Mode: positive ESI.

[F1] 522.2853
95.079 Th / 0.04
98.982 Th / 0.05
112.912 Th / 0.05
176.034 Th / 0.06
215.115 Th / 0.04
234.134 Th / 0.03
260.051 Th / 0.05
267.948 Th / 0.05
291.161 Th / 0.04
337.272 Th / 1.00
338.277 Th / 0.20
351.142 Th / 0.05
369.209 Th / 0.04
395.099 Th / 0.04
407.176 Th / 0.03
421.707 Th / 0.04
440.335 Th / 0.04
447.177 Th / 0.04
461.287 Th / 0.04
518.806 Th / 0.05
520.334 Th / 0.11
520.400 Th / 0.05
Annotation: Ion formula probably C24H45NO9P+. Class: Glycerophospholipids. Estimated probability 0.68. It comes off at 335 s.
Fragment ions: 176.034 = C9H6NO3+; 337.272 = C21H37O3+

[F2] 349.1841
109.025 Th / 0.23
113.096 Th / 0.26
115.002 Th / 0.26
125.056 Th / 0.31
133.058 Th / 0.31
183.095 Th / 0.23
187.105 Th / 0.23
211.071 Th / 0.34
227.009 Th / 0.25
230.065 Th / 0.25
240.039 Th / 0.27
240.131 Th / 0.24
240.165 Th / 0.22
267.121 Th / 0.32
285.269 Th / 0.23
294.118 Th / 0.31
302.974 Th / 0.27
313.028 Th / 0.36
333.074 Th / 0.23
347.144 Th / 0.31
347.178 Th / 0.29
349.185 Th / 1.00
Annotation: Ion formula probably C14H30NaO8+. Another ion of the same compound would help confirm this. Some main peaks are unassigned, so the spectrum may be mixed. It comes off at 141 s.

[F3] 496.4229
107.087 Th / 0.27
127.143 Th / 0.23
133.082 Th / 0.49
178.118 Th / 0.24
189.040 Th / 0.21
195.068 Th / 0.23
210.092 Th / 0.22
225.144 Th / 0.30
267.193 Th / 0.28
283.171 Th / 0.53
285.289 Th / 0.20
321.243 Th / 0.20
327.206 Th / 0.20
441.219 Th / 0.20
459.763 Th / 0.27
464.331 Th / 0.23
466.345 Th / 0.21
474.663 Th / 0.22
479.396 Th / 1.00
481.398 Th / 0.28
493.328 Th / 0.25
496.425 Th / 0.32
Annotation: C26H58NO7+; most likely C26H54O7 as [M+NH4]+. No structure assigned. Some main peaks are unassigned, so the spectrum may be mixed. It comes off at 451 s.

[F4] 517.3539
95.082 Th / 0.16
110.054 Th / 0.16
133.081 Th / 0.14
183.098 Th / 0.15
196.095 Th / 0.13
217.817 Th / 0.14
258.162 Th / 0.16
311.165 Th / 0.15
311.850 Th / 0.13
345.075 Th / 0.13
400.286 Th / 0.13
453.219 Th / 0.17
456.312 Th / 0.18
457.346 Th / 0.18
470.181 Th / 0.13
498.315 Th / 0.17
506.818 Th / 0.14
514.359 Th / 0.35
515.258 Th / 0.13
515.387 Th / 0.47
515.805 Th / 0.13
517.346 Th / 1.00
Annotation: Ion formula probably C26H54KO7+. Another ion of the same compound would help confirm this. Some main peaks are unassigned, so the spectrum may be mixed. It comes off at 451 s.

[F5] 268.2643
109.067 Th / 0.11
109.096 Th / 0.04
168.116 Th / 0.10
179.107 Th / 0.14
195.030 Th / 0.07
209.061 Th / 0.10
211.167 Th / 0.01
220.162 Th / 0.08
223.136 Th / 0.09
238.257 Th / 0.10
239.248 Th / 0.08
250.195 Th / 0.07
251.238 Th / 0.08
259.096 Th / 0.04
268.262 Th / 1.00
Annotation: Ion formula probably C17H34NO+. Another ion of the same compound would help confirm this. It comes off at 313 s.

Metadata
Source given for the study: Homo sapiens
Acquired on: maXis
Title: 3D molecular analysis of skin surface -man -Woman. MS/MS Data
